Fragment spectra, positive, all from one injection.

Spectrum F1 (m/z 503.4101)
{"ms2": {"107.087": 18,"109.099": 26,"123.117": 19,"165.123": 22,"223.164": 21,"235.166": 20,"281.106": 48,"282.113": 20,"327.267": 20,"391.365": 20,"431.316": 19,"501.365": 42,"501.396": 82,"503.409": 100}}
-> Tentative composition C32H55O4+. Some main peaks are unassigned, so the spectrum may be mixed. Eluted at 10.7 min.

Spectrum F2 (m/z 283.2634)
{"ms2": {"81.070": [30, "C6H9+"],"83.085": [42, "C6H11+"],"85.101": [40, "C6H13+"],"97.100": [34, "C7H13+"],"109.101": [27, "C8H13+"],"111.118": [32, "C8H15+"],"121.101": [35, "C9H13+"],"135.116": 41,"139.112": [30, "C9H15O+"],"149.133": [63, "C11H17+"],"167.143": [33, "C11H19O+"],"177.165": 31,"247.241": 100,"265.256": 51}}
-> Composition C18H35O2+; not identified further. (p = 1.00). Eluted at 10.7 min.

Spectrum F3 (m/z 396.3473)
{"ms2": {"86.097": [60, "C5H12N+"],"87.099": 4,"132.103": [100, "C6H14NO2+"],"133.106": 4,"135.119": 3,"184.075": 4,"350.345": 7,"396.348": [17, "precursor"]}}
-> Likely the lipid FA 18:1 amide of leucine (C24H45NO3, [M+H]+). This scan alone may not settle the call. (p = 0.77). Eluted at 10.7 min.

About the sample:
Source: Homo sapiens
Mass spectrometer: maXis 4G
Study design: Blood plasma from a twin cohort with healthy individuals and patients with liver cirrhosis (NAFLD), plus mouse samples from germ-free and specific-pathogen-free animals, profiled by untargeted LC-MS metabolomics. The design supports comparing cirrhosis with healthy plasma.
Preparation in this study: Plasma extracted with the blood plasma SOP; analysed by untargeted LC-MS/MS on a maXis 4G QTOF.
Material: blood plasma
Clinical group: healthy
Title: Nobel twin study blood plasma
